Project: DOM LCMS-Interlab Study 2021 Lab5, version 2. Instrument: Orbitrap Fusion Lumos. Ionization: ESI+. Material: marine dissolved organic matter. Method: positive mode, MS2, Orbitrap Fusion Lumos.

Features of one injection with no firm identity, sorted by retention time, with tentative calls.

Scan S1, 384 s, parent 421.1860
421.185 ... 9999 C22H29O8+ precursor | 388.864 ... 5461 | 346.854 ... 4478 | 403.175 ... 3663 C22H27O7+ loss of H2O | 157.133 ... 3468 | 343.154 ... 2905 C20H23O5+ loss of C2H6O3 | 389.123 ... 2454 | 343.117 ... 2297 C19H19O6+ loss of C3H10O2
389.161 ... 2291 | 361.128 ... 2213 C19H21O7+ loss of C3H8O | 315.122 ... 2192 C18H19O5+ | 301.107 ... 2144 C17H17O5+ | 371.149 ... 2142 C21H23O6+ loss of CH6O2 | 325.143 ... 2123 C20H21O4+ loss of C2H8O4
ID: C22H29O8+; most likely C22H28O8 as [M+H]+. No structure assigned.

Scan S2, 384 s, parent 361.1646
361.164 ... 9999 C20H25O6+ precursor | 329.175 ... 4545 | 301.143 ... 4038 C18H21O4+ loss of C2H4O2 | 273.112 ... 3337 C16H17O4+ loss of C4H8O2 | 343.154 ... 3003 C20H23O5+ loss of H2O | 301.107 ... 2968 C17H17O5+ loss of C3H8O | 315.159 ... 2842 C19H23O4+ loss of CH2O2 | 227.107 ... 2646 C15H15O2+
283.133 ... 2590 C18H19O3+ loss of C2H6O3 | 255.138 ... 2575 C17H19O2+ | 255.101 ... 2483 C16H15O3+ | 241.122 ... 2442 C16H17O2+ | 287.164 ... 2224 C18H23O3+ loss of C2H2O3 | 329.139 ... 2142 C19H21O5+ loss of CH4O
ID: Ion formula C20H25O6+; adduct and structure open. Possibly formed in the source.

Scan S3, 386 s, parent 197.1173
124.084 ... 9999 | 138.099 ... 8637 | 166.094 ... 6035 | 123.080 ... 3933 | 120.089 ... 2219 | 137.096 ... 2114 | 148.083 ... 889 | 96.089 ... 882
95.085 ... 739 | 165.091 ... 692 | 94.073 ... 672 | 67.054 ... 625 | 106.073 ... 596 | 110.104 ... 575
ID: Ion formula C11H17O3+; adduct and structure open. A better scan would help confirm this. Some main peaks are unassigned, so the spectrum may be mixed.
